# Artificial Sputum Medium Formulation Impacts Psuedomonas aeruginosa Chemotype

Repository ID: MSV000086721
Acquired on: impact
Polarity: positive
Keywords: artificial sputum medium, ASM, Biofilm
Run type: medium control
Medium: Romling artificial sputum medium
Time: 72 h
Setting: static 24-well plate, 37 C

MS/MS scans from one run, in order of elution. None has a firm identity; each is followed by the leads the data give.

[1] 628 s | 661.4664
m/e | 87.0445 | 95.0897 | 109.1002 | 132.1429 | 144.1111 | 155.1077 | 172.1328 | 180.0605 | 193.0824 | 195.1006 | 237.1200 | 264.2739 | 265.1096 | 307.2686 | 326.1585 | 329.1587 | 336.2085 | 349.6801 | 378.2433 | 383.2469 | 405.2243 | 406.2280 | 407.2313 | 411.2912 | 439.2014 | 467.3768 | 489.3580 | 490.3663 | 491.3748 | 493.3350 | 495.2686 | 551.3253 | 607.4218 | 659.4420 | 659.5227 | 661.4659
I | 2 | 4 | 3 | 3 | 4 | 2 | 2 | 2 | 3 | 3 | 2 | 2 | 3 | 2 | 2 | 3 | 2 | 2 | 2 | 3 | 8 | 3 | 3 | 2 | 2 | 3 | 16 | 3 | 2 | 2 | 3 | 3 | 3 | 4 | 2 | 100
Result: Tentative composition C37H66NaO8+. A better scan would help confirm this.

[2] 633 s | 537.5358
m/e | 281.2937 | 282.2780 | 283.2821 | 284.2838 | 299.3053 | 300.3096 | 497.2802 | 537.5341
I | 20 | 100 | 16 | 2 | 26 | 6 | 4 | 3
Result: Tentatively N-[2-(hexadecanoylamino)ethyl]hexadecanamide, CCCCCCCCCCCCCCCC(=O)NCCNC(=O)CCCCCCCCCCCCCCC or a related isomer (C34H68N2O2, [M+H]+). Likely class: Fatty Acyls. Estimated probability 0.68.
Assigned peaks: 281.2937: C18H37N2+; 282.2780: C18H36NO+; 299.3053: C18H39N2O+; 537.5341: C34H69N2O2+ (precursor)
Candidates for C34H68N2O2 [M+H]+, with the chance of each: 68% N-[2-(hexadecanoylamino)ethyl]hexadecanamide, CCCCCCCCCCCCCCCC(=O)NCCNC(=O)CCCCCCCCCCCCCCC; 32% something else

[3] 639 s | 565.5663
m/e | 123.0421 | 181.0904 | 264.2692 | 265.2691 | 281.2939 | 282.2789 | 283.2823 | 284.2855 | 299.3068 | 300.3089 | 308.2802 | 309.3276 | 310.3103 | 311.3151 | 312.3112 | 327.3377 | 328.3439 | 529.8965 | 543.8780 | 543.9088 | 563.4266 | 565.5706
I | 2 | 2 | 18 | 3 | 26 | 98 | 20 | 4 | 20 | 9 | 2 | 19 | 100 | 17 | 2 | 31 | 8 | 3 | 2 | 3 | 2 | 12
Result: Likely N-[2-(hexadecanoylamino)ethyl]octadecanamide, CCCCCCCCCCCCCCCCCC(=O)NCCNC(=O)CCCCCCCCCCCCCCC or a close isomer (C36H72N2O2, [M+H]+). Estimated probability 0.72.
Assigned peaks: 264.2692: C18H34N+; 281.2939: C18H37N2+; 282.2789: C18H36NO+; 299.3068: C18H39N2O+; 309.3276: C20H41N2+; 310.3103: C20H40NO+; 327.3377: C20H43N2O+; 565.5706: C36H73N2O2+ (precursor)
Candidates for C36H72N2O2 [M+H]+, with the chance of each: 72% N-[2-(hexadecanoylamino)ethyl]octadecanamide, CCCCCCCCCCCCCCCCCC(=O)NCCNC(=O)CCCCCCCCCCCCCCC; 28% something else

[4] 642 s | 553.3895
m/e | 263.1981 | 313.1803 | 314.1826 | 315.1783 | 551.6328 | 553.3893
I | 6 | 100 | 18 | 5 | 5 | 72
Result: C30H58NaO5S+; most likely C30H58O5S as [M+Na]+. No structure assigned. Estimated probability 0.71.
Candidates for C30H58O5S [M+Na]+, with the chance of each: 37% Didodecyl 3,3'-sulphinylbispropionate, CCCCCCCCCCCCOC(=O)CC[S+]([O-])CCC(=O)OCCCCCCCCCCCC; 63% something else

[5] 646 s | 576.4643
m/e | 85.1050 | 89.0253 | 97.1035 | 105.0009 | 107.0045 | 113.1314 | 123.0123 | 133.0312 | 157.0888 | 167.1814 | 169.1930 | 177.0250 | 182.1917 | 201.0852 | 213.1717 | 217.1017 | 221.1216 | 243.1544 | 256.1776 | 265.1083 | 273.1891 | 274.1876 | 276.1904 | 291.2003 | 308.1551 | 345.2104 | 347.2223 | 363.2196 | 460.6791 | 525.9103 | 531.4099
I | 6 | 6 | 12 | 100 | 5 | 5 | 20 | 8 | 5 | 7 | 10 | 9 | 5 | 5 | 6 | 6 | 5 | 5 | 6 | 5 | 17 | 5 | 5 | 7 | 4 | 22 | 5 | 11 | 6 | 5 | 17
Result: Tentative composition C32H66NO5S+. Estimated probability 0.87.
Assigned peaks: 105.0009: C3H5O2S+; 113.1314: C8H17+; 133.0312: C5H9O2S+; 221.1216: C10H21O3S+; 273.1891: C15H29O2S+; 347.2223: C18H35O4S+; 363.2196: C18H35O5S+; 531.4099: C30H59O5S+ loss of C2H7N

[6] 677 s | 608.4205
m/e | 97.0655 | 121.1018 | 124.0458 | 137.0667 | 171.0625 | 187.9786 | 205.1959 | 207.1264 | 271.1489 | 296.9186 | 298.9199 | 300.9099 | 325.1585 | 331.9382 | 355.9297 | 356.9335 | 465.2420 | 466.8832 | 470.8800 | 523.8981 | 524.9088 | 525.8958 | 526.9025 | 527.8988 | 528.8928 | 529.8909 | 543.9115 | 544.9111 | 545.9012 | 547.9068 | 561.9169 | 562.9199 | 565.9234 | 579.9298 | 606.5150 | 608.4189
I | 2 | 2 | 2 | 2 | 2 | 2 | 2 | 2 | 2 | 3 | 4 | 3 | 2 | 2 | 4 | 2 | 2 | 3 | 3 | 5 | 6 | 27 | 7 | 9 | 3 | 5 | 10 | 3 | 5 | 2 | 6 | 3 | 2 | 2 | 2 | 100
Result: Tentative composition C36H60NNaO3P+. This ion alone may not settle the call.

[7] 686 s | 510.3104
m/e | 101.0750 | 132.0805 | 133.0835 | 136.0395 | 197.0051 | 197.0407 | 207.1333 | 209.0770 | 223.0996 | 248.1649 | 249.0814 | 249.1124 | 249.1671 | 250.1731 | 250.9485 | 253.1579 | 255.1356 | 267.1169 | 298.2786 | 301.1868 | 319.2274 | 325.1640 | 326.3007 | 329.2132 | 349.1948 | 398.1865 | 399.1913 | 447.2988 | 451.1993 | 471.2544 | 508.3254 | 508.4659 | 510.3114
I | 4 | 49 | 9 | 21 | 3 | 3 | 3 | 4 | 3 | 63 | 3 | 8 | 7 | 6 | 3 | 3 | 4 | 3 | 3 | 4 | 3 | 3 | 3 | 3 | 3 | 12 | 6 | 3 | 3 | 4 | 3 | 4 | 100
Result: Likely Cyasorb, CCCCCCCCOc1ccc(-c2nc(-c3ccc(C)cc3C)nc(-c3ccc(C)cc3C)n2)c(O)c1 (C33H39N3O2, [M+H]+). Likely class: Phenol ethers. Estimated probability 0.78.
Assigned peaks: 132.0805: C9H10N+; 136.0395: C7H6NO2+; 248.1649: C15H22NO2+; 253.1579: C18H21O+; 267.1169: C21H15+; 349.1948: C27H25+; 398.1865: C25H24N3O2+; 510.3114: C33H40N3O2+ (precursor)
Candidates for C33H39N3O2 [M+H]+, with the chance of each: 78% Cyasorb, CCCCCCCCOc1ccc(-c2nc(-c3ccc(C)cc3C)nc(-c3ccc(C)cc3C)n2)c(O)c1; 3% CCCCC(CC)COc1ccc(-c2nc(-c3ccc(C)cc3C)nc(-c3ccc(C)cc3C)n2)c(O)c1; 19% something else

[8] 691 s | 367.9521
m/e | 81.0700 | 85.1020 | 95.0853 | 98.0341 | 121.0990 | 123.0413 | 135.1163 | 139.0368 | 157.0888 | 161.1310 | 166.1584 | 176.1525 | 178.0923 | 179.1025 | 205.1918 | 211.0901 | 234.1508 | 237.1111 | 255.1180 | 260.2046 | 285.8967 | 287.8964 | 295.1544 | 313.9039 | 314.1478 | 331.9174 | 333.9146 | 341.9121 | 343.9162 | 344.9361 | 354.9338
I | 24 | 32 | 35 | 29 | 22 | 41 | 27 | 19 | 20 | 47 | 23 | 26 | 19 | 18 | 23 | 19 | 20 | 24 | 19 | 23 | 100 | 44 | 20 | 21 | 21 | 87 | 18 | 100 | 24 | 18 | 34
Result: Reads as inorganic or metal-containing ion. A better scan would help confirm this. Estimated probability 0.74.

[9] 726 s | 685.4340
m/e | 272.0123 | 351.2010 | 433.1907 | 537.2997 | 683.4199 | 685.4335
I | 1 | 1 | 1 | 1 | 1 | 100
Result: The ion is C42H63NaO4P+. This ion alone may not settle the call.

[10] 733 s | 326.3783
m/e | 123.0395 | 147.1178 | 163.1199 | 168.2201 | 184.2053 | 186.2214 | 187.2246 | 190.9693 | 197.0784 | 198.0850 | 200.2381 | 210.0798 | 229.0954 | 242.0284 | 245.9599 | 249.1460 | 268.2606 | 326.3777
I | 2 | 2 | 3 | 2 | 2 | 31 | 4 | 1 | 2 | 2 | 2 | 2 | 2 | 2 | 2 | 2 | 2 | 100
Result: Likely Didecyl-dimethylammonium, CCCCCCCCCC[N+](C)(C)CCCCCCCCCC or a close isomer (C22H48N, [M]+). Likely class: Organonitrogen compounds. Estimated probability 0.85.
Assigned peaks: 184.2053: C12H26N+; 186.2214: C12H28N+; 200.2381: C13H30N+; 326.3777: C22H48N+ (precursor)
Candidates for C22H48N [M]+, with the chance of each: 34% Didecyl-dimethylammonium, CCCCCCCCCC[N+](C)(C)CCCCCCCCCC; 66% something else

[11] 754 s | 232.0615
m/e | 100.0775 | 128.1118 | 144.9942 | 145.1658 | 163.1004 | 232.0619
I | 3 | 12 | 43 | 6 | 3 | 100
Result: Likely 3[N-Morpholino]propane sulfonic acid, O=S(=O)(O)CCCN1CCOCC1 (C7H15NO4S, [M+Na]+). A better scan would help confirm this. Estimated probability 0.87.
Assigned peaks: 144.9942: C5H5O3S+ loss of C2H10NNaO; 232.0619: C7H15NNaO4S+ (precursor)
Candidates for C7H15NO4S [M+Na]+, with the chance of each: 87% 3[N-Morpholino]propane sulfonic acid, O=S(=O)(O)CCCN1CCOCC1; 13% something else

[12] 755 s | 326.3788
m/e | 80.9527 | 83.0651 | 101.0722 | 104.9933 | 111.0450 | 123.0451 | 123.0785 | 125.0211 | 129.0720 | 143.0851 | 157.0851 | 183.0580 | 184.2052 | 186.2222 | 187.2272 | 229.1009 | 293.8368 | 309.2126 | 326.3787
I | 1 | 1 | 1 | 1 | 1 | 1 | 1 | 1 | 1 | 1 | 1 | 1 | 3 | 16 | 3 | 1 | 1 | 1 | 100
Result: Likely Didecyl-dimethylammonium, CCCCCCCCCC[N+](C)(C)CCCCCCCCCC or a close isomer (C22H48N, [M]+). Likely class: Organonitrogen compounds. Estimated probability 0.88.
Assigned peaks: 184.2052: C12H26N+; 186.2222: C12H28N+; 326.3787: C22H48N+ (precursor)
Candidates for C22H48N [M]+, with the chance of each: 34% Didecyl-dimethylammonium, CCCCCCCCCC[N+](C)(C)CCCCCCCCCC; 66% something else

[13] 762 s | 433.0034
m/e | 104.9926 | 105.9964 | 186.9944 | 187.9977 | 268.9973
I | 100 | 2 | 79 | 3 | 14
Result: Reads as salt cluster ion (C10H15O10Na6+). Estimated probability 0.87.

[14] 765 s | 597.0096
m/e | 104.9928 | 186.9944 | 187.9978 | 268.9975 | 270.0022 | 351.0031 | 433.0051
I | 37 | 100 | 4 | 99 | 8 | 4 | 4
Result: Reads as salt cluster ion (C14H21O14Na8+). Estimated probability 0.94.

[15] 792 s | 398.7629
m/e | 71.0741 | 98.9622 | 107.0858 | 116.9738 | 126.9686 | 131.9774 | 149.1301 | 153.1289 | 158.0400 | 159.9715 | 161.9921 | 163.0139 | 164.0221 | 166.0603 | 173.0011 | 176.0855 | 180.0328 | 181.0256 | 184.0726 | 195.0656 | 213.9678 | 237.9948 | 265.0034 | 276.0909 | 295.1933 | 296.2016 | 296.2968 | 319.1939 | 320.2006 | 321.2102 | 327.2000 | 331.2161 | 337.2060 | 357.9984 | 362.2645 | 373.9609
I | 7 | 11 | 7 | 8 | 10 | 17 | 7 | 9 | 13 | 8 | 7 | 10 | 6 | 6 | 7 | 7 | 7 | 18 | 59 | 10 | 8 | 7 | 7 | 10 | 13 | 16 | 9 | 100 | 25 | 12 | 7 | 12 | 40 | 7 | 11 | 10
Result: Unassigned.

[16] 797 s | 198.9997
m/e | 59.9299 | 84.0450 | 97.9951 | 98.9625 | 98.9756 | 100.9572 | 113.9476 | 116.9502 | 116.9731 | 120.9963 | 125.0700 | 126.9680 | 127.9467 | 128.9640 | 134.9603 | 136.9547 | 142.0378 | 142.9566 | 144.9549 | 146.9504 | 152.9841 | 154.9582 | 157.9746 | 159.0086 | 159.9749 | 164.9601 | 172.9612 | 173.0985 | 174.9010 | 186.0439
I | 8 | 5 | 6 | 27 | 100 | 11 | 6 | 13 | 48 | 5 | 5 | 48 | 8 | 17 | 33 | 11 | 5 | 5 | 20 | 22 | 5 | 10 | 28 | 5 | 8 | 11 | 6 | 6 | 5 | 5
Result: Reads as inorganic or metal-containing ion. Estimated probability 0.80.
